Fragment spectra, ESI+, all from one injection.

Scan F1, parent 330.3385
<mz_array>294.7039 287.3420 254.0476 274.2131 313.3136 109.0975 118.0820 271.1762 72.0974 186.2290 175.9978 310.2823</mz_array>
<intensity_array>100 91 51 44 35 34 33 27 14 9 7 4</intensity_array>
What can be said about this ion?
Tentative composition C20H44NO2+. Some main peaks are unassigned, so the spectrum may be mixed. Observed at 18.3 min.

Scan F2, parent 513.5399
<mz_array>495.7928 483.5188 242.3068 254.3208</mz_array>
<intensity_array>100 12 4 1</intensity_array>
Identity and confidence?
Reads as inorganic or metal-containing ion. Observed at 19.8 min.

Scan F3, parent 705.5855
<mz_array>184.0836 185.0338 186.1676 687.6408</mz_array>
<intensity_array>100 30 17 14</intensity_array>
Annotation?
Tentative composition C47H77O4+. This scan alone may not settle the call. Some main peaks are unassigned, so the spectrum may be mixed. Observed at 18.4 min.

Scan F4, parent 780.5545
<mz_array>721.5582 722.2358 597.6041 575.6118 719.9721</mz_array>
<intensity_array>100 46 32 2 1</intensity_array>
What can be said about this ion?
Composition C42H80NNaO8P+; not identified further. This scan alone may not settle the call. Observed at 19.2 min.

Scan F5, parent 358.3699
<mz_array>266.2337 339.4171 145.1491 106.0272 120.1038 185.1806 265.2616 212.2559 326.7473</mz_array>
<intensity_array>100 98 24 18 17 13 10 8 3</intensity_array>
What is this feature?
Tentative composition C22H48NO2+. Some main peaks are unassigned, so the spectrum may be mixed. Observed at 18.3 min.

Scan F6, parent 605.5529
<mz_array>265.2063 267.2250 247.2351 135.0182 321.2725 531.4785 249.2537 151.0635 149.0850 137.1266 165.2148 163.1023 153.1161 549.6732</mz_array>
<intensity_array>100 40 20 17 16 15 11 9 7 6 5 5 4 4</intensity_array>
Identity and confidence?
Tentative composition C39H73O4+. This scan alone may not settle the call. Some main peaks are unassigned, so the spectrum may be mixed. Observed at 18.9 min.

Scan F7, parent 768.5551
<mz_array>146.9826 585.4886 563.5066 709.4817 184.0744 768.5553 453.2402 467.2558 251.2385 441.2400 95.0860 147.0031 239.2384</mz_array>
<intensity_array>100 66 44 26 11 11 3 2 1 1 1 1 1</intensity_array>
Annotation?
Mass differences fit C3H9N to 709.4817. C41H80NNaO8P+; most likely C41H80NO8P as [M+Na]+. No structure assigned. Likely class: Glycerophospholipids. Observed at 19.7 min.

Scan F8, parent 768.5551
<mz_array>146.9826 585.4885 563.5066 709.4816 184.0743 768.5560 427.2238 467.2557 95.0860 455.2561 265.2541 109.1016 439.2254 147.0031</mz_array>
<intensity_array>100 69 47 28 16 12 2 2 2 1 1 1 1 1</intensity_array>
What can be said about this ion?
Mass differences fit C3H9N to 709.4816. C41H80NNaO8P+; most likely C41H80NO8P as [M+Na]+. No structure assigned. Likely class: Glycerophospholipids. Observed at 19.3 min.

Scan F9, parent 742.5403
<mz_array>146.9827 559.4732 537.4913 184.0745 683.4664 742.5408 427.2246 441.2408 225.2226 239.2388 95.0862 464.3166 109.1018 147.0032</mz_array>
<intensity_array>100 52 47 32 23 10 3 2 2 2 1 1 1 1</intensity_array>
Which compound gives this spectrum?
Mass differences fit C3H9N to 683.4664. Probably PC 31:0, C39H78NO8P, as [M+Na]+. Observed at 19.5 min.

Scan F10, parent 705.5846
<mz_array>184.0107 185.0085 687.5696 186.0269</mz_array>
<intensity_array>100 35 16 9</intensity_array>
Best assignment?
Tentative composition C47H77O4+. This scan alone may not settle the call. Some main peaks are unassigned, so the spectrum may be mixed. Observed at 18.6 min.

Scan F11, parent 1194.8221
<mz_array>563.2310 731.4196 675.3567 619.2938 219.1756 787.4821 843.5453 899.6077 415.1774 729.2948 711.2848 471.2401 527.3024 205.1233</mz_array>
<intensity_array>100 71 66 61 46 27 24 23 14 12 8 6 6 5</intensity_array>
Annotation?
Tentative composition C73H112NO12+. Observed at 18.9 min.

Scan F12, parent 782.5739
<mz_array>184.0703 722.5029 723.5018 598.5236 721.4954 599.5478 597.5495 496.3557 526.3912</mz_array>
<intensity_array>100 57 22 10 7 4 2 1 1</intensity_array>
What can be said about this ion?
Mass differences fit C3H9N to 723.5018. Composition C44H81NO8P+; not identified further. Observed at 19.0 min.

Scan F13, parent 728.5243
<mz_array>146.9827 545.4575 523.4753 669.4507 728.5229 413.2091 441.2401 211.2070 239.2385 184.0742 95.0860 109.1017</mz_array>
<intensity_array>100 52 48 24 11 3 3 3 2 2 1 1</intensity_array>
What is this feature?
Mass differences fit C3H9N to 669.4507. C38H76NNaO8P+; most likely C38H76NO8P as [M+Na]+. No structure assigned. Likely class: Glycerophospholipids. Observed at 18.3 min.

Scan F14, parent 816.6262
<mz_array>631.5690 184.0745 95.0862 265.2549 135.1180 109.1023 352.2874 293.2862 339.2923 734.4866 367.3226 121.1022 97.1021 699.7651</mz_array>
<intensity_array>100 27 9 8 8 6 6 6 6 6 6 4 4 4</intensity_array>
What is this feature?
By mass alone: 135.1180 C10H15+, 109.1023 C8H13+, 95.0862 C7H11+. Formula: undetermined. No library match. Observed at 19.2 min.

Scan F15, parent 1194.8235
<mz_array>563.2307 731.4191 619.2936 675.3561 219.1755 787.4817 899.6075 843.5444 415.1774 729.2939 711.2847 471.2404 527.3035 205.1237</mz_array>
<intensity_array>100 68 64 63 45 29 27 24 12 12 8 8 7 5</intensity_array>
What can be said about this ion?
Tentative composition C73H112NO12+. Observed at 19.1 min.

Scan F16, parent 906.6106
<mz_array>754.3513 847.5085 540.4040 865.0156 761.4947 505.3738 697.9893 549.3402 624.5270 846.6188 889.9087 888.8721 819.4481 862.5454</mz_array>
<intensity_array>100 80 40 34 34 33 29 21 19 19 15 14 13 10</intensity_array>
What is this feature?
Tentative composition C47H89NO13P+. Some main peaks are unassigned, so the spectrum may be mixed. Observed at 18.6 min.

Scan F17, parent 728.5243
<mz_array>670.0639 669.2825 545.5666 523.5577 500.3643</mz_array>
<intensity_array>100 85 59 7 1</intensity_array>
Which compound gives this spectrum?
Composition C38H76NNaO8P+; not identified further. This scan alone may not settle the call. Some main peaks are unassigned, so the spectrum may be mixed. Observed at 18.3 min.

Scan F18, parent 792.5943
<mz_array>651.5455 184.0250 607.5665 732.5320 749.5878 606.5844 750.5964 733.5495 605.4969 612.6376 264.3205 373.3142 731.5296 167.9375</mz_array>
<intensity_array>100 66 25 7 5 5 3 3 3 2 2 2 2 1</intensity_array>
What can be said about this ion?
Tentative composition C46H83NO7P+. This scan alone may not settle the call. Observed at 19.8 min.

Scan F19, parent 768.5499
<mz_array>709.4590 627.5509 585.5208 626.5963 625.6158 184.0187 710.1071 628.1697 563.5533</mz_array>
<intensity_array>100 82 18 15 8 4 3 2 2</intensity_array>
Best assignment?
Tentative composition C43H77NO8P+. What was isolated is the M+2 isotope of that ion. Observed at 19.5 min.

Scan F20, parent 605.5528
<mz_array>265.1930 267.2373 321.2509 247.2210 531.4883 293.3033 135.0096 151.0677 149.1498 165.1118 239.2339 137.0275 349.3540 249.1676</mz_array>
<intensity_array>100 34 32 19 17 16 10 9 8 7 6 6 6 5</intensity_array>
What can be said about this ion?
Composition C39H73O4+; not identified further. This scan alone may not settle the call. Observed at 18.7 min.

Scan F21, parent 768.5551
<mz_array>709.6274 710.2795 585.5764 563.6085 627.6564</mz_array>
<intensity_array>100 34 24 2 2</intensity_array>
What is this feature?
Tentative composition C41H80NNaO8P+. This scan alone may not settle the call. Some main peaks are unassigned, so the spectrum may be mixed. Observed at 19.7 min.

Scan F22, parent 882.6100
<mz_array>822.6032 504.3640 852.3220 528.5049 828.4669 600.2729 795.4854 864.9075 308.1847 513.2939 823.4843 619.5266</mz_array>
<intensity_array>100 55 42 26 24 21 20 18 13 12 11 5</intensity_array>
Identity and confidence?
Tentative composition C45H89NO13P+. This ion alone may not settle the call. Observed at 18.9 min.

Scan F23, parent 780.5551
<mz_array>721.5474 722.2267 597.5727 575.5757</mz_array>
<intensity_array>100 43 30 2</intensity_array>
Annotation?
Composition C42H80NNaO8P+; not identified further. This scan alone may not settle the call. Observed at 18.9 min.

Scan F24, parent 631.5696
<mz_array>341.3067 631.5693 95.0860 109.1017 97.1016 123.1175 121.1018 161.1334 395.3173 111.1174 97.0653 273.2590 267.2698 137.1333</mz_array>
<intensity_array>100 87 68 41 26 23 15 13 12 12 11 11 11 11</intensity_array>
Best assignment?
C41H75O4+; most likely C41H76O5 as [M+H-H2O]+. No structure assigned. Likely class: Glycerolipids. Observed at 19.5 min.

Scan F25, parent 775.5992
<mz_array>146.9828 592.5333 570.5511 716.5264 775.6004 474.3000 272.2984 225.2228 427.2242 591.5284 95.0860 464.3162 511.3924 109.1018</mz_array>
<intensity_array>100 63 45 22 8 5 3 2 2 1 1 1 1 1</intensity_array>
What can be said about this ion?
Mass differences fit C3H9N to 716.5264. Composition C42H84N2O8P+; not identified further. Likely class: Glycerophospholipids. This scan alone may not settle the call. Observed at 19.6 min.

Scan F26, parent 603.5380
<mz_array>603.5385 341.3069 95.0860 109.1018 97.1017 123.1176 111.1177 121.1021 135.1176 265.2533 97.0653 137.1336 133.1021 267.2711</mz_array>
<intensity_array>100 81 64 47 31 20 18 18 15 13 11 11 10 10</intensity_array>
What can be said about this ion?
C39H71O4+; most likely C39H72O5 as [M+H-H2O]+. No structure assigned. Likely class: Glycerolipids. Observed at 18.2 min.

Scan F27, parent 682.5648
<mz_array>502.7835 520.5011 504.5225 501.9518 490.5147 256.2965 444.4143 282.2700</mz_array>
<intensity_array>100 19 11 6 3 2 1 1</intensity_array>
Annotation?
Reads as inorganic or metal-containing ion. Observed at 19.2 min.

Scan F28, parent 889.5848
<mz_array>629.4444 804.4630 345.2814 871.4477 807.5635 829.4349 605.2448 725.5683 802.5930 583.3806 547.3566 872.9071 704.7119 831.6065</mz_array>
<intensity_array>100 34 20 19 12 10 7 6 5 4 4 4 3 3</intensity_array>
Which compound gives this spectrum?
Tentatively the lipid PI 38:3 (C47H85O13P, [M+H]+). This scan alone may not settle the call. Observed at 18.1 min.

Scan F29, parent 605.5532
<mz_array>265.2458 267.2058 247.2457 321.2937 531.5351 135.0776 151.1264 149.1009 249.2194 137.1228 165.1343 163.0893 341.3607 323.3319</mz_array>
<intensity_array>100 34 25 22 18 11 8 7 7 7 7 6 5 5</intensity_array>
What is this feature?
Tentative composition C39H73O4+. Some main peaks are unassigned, so the spectrum may be mixed. Observed at 19.1 min.

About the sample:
Source: Homo sapiens
Acquired on: LTQ Orbitrap Velos
Preparation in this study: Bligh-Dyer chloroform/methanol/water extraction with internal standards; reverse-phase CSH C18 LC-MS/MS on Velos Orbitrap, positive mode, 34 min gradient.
Run details: strain: HEK293T; treatment: viral protein NSP6 plasmid; time: 48 h; material: cells
Data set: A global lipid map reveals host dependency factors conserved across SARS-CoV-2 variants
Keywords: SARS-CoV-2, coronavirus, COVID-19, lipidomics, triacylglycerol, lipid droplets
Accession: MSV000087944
